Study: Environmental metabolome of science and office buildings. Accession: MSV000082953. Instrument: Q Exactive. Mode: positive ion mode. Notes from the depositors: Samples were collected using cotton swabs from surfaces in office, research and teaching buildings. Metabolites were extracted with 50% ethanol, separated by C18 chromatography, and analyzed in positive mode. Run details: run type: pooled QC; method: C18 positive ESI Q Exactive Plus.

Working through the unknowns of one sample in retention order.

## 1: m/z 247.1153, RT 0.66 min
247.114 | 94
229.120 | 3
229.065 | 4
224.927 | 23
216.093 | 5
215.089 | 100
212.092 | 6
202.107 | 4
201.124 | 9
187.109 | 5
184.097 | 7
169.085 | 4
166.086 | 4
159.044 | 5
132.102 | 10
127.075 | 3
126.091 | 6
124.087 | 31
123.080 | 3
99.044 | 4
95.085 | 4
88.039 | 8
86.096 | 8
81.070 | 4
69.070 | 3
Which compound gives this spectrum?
Precursor loses CH4O to 215.089. Small ions: 126.091 C7H12NO+, 124.087 C6H10N3+, 88.039 C3H6NO2+, 86.096 C5H12N+.

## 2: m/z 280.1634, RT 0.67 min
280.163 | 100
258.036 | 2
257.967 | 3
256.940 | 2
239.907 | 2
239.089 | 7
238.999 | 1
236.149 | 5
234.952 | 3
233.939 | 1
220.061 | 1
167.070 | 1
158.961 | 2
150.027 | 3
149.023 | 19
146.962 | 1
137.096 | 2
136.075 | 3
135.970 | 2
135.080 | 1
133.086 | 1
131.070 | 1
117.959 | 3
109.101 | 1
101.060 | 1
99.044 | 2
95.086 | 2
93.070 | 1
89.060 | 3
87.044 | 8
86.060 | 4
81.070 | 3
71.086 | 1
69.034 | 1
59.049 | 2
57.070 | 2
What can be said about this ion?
Ion formula probably C16H23O4+. The selected precursor is its M+1 isotope peak. (p = 0.53)

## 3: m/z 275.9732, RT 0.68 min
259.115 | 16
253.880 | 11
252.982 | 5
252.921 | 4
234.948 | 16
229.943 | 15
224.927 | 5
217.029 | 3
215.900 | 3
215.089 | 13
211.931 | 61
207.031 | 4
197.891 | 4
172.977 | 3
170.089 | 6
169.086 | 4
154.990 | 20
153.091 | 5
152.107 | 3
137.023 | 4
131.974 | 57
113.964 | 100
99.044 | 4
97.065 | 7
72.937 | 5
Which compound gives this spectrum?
Reads as inorganic or metal-containing ion. (p = 0.80)

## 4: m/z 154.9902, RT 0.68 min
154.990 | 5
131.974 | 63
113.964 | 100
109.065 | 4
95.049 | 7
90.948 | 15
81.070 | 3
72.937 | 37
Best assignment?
Reads as inorganic or metal-containing ion. (p = 0.80)

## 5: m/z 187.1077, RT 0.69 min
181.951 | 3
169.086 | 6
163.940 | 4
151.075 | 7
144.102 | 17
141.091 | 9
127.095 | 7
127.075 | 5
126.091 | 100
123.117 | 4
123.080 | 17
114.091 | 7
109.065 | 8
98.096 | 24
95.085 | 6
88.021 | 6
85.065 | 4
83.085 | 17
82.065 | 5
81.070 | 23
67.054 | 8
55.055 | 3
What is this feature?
Likely formula C8H14N2O3 ([M+H]+, ion C8H15N2O3+). (p = 0.79).
Peaks:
- m/z 144.102 C7H14NO2+ (HNCO lost)
- m/z 127.075 C7H11O2+ (CH4N2O lost)
- m/z 126.091 C7H12NO+ (CH3NO2 lost)
- m/z 114.091 C6H12NO+ (C2H3NO2 lost)
- m/z 109.065 C7H9O+ (CH6N2O2 lost)
- m/z 98.096 C6H12N+ (C2H3NO3 lost)
- m/z 95.085 C7H11+ (CH4N2O3 lost)
- m/z 85.065 C5H9O+
- m/z 83.085 C6H11+
- m/z 82.065 C5H8N+
- m/z 81.070 C6H9+
- m/z 67.054 C5H7+

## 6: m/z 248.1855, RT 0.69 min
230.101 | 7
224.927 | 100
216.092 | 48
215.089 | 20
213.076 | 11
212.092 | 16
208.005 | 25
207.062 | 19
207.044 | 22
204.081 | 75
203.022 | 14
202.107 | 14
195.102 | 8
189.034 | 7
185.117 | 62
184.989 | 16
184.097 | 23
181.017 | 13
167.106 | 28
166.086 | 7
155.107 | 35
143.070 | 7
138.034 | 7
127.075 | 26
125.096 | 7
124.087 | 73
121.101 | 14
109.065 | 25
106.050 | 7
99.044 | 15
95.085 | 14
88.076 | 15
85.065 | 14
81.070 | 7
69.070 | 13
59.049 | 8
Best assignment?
Ion formula probably C12H26NO4+.

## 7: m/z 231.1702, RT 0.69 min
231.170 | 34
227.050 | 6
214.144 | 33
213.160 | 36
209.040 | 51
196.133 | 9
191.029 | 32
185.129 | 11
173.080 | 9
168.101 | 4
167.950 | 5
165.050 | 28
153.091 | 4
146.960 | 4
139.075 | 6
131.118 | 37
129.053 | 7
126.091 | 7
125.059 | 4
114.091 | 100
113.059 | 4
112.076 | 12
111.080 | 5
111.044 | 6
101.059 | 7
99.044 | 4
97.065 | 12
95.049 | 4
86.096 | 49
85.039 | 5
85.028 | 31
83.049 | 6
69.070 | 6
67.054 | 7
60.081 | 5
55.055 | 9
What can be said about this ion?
Likely formula C11H22N2O3 ([M+H]+, ion C11H23N2O3+). (p = 0.79).
Peaks:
- m/z 231.170 C11H23N2O3+ precursor
- m/z 214.144 C11H20NO3+ (NH3 lost)
- m/z 213.160 C11H21N2O2+ (H2O lost)
- m/z 196.133 C11H18NO2+ (H2O + NH3 lost)
- m/z 185.129 C9H17N2O2+ (C2H6O lost)
- m/z 168.101 C9H14NO2+ (C2H9NO lost)
- m/z 153.091 C9H13O2+ (C2H10N2O lost)
- m/z 139.075 C8H11O2+ (C3H12N2O lost)
- m/z 131.118 C6H15N2O+
- m/z 126.091 C7H12NO+
- m/z 125.059 C7H9O2+
- m/z 114.091 C6H12NO+
- m/z 113.059 C6H9O2+
- m/z 112.076 C6H10NO+
- m/z 111.080 C7H11O+
- m/z 111.044 C6H7O2+
- m/z 101.059 C5H9O2+
- m/z 97.065 C6H9O+
- m/z 86.096 C5H12N+
- m/z 85.039 C3H5N2O+
- m/z 85.028 C4H5O2+
- m/z 83.049 C5H7O+
- m/z 69.070 C5H9+
- m/z 67.054 C5H7+
- m/z 60.081 C3H10N+
- m/z 55.055 C4H7+

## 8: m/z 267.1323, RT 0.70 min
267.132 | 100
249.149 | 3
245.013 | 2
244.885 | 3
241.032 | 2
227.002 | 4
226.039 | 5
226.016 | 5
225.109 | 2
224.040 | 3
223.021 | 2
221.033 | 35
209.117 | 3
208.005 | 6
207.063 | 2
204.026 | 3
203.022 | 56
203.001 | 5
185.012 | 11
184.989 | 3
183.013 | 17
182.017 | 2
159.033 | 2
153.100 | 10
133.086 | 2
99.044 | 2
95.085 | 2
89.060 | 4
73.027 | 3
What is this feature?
Ion formula probably C11H20N2NaO4+. This ion alone may not settle the call. Much of the strong signal is not assigned to this ion.

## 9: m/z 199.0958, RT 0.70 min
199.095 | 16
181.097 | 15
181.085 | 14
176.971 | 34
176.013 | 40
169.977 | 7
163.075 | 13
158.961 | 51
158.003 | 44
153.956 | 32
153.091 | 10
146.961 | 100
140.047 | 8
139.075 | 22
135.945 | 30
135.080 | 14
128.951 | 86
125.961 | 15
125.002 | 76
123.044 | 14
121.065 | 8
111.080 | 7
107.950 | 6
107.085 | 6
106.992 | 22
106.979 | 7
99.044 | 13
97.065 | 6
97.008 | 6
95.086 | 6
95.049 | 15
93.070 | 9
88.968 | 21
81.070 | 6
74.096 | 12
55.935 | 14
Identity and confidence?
Likely formula C10H14O4 ([M+H]+, ion C10H15O4+). Much of the strong signal is not assigned to this ion.

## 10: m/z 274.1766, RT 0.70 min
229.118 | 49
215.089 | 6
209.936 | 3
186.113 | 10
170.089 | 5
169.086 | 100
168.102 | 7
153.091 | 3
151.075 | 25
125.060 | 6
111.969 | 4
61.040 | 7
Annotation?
Tentative formulas, best first: C12H24N3O4+, score 0.59. Top candidate: [M+H]+ of C12H23N3O4. If C12H24N3O4+: main product ions: 229.118 C10H17N2O4+, 186.113 C9H16NO3+, 169.086 C9H13O3+, 168.102 C9H14NO2+, 151.075 C9H11O2+, 125.060 C7H9O2+. Precursor loses C2H7N to 229.118.

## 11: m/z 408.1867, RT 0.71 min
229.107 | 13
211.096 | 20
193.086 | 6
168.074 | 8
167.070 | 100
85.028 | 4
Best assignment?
Tentatively COc1cc(CC(O)CO)cc(OC)c1OC1OC(CO)C(O)C(O)C1O or a related isomer (C17H26O10, [M+NH4]+). (p = 0.53).
Ranked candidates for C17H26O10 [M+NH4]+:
- COc1cc(CC(O)CO)cc(OC)c1OC1OC(CO)C(O)C(O)C1O: 0.53
- Todatriol glucoside, COc1cc(CC(O)COC2OC(CO)C(O)C(O)C2O)cc(O)c1OC: 0.10
- COc1cc(CC(O)COC2OC(CO)C(O)C(O)C2O)cc(OC)c1O: 0.06
- something else: 0.31
Peaks:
- m/z 229.107 C11H17O5+
- m/z 211.096 C11H15O4+
- m/z 193.086 C11H13O3+
- m/z 167.070 C9H11O3+

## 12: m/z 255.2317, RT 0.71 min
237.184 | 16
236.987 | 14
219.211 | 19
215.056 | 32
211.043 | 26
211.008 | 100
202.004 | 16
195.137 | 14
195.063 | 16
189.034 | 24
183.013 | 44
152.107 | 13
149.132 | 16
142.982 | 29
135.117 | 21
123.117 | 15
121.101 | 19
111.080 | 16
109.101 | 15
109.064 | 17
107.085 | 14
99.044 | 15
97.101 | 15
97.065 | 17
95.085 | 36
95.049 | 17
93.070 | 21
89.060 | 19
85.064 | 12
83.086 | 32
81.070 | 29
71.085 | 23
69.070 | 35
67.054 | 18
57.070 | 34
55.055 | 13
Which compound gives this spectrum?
Ion formula C16H31O2+; adduct and structure open. (p = 0.99).
Peaks:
- m/z 219.211 C16H27+ (2 H2O lost)
- m/z 135.117 C10H15+
- m/z 123.117 C9H15+
- m/z 121.101 C9H13+
- m/z 111.080 C7H11O+
- m/z 109.101 C8H13+
- m/z 109.064 C7H9O+
- m/z 107.085 C8H11+
- m/z 99.044 C5H7O2+
- m/z 97.101 C7H13+
- m/z 97.065 C6H9O+
- m/z 95.085 C7H11+
- m/z 95.049 C6H7O+
- m/z 93.070 C7H9+
- m/z 85.064 C5H9O+
- m/z 83.086 C6H11+
- m/z 81.070 C6H9+
- m/z 71.085 C5H11+
- m/z 69.070 C5H9+
- m/z 67.054 C5H7+
- m/z 57.070 C4H9+
- m/z 55.055 C4H7+

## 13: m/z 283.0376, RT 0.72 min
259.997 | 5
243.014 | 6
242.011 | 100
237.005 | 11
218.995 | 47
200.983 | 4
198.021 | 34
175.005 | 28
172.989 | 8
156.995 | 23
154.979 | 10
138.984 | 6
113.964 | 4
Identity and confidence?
Probably not a sample metabolite as such: iron adduct ion, FeC10H15N2O4+. (p = 0.87)

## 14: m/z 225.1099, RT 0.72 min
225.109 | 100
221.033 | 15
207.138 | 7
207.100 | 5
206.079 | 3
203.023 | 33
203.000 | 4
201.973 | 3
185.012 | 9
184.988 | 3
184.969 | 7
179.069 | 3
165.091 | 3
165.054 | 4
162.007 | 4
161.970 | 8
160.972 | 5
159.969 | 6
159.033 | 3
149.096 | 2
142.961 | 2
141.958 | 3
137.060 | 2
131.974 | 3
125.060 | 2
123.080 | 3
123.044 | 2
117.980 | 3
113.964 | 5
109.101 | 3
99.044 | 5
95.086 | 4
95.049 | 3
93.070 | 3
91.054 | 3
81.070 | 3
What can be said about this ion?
Ion formula probably C10H18NaO4+. A better scan would help confirm this.

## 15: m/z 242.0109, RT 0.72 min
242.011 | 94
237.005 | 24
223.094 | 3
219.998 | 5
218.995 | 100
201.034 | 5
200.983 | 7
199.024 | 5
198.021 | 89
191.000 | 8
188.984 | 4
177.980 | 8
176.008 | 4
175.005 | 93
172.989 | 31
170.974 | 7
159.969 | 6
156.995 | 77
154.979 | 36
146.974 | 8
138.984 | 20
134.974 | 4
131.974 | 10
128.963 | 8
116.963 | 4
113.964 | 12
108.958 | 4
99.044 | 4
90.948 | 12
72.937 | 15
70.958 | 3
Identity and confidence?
Probably not a sample metabolite as such: iron adduct ion, FeC8H12NO4+. (p = 0.91)

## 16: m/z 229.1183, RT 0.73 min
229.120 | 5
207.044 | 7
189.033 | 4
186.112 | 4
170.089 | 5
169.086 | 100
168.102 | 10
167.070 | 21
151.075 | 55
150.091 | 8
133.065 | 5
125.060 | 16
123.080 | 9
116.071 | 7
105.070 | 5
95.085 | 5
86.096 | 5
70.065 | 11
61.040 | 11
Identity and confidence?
Likely formula C10H16N2O4 ([M+H]+, ion C10H17N2O4+). (p = 0.83).
Peaks:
- m/z 229.120 C10H17N2O4+ precursor
- m/z 186.112 C9H16NO3+ (HNCO lost)
- m/z 169.086 C9H13O3+ (CH4N2O lost)
- m/z 168.102 C9H14NO2+ (CH3NO2 lost)
- m/z 167.070 C9H11O3+ (CH6N2O lost)
- m/z 151.075 C9H11O2+ (CH6N2O2 lost)
- m/z 150.091 C9H12NO+ (CH5NO3 lost)
- m/z 133.065 C9H9O+ (CH8N2O3 lost)
- m/z 125.060 C7H9O2+
- m/z 123.080 C8H11O+
- m/z 116.071 C5H10NO2+
- m/z 105.070 C8H9+
- m/z 95.085 C7H11+
- m/z 86.096 C5H12N+
- m/z 70.065 C4H8N+
